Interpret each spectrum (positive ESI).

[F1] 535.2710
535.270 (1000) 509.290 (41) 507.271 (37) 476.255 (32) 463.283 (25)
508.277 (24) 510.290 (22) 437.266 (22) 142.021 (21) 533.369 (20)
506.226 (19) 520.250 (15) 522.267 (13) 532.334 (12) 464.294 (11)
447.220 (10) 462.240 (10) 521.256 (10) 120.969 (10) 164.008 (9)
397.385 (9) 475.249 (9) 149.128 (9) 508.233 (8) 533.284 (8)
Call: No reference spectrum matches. No confident formula. Neutral losses: CO to 507.271, C2H4O2 to 475.249. Elutes at 6.9 min.

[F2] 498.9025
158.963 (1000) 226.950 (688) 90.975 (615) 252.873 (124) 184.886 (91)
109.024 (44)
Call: Probably not a sample metabolite as such: salt cluster ion, C7H3O10F6Na6+. Elutes at 7.8 min.

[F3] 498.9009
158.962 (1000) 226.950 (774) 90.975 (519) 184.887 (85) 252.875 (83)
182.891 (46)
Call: Probably not a sample metabolite as such: salt cluster ion, C7H3O10F6Na6+. Elutes at 7.9 min.

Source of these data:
Sample origin: Homo sapiens
Acquired on: maXis
Preparation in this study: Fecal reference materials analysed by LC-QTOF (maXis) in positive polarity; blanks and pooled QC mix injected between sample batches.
Material: homogenized human fecal material
Method: positive polarity, maXis Q-TOF
Project: NIST Human Fecal Material Standards Positive Polarity Q-TOF
Repository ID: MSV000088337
